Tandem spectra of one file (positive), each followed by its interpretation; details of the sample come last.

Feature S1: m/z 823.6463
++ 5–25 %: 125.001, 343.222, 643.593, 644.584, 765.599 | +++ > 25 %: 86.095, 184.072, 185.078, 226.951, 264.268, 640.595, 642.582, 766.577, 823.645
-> Tentatively the lipid PC O-40:5 (C48H88NO7P, [M+H]+). What was isolated is the M+1 isotope of that ion. Confidence 0.62. Observed at 6.8 min.

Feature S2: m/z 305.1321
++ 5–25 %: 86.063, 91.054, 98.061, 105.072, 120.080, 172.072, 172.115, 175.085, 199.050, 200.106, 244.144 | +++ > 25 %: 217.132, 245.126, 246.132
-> Small ions: 120.080 C8H10N+, 98.061 C5H8NO+, 91.054 C7H7+. Often a marker: 120.080 (phenylalanine immonium); isomers are possible. Observed at 2.0 min.

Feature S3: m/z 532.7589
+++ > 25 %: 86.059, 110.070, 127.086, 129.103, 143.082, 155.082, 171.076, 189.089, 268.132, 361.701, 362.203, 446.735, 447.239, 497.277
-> Small ions: 171.076 C7H11N2O3+, 129.103 C6H13N2O+, 110.070 C5H8N3+, 86.059 C4H8NO+. Often a marker: 110.070 (histidine immonium); isomers are possible. Observed at 2.3 min.

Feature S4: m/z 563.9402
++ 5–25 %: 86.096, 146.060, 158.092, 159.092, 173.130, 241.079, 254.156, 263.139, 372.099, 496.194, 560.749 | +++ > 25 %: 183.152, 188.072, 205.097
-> Small ions: 159.092 C10H11N2+, 86.096 C5H12N+. Often a marker: 159.092 (tryptophan immonium), 86.096 (leucine or isoleucine immonium); isomers are possible. Observed at 2.7 min.

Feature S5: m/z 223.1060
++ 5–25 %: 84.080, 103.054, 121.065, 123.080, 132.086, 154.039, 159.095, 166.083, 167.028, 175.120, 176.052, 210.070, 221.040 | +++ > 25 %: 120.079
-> Small ions: 103.054 C8H7+, 84.080 C5H10N+. Observed at 1.7 min.

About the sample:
Instrument: maXis
Run details: extract: methanol; medium: fecal culture medium with bile salts; method: polar C18 reverse phase, positive ESI, maXis Q-ToF; strain: Clostridium sp. MSTE9; time: 72 h anaerobic incubation; run type: medium control
Study: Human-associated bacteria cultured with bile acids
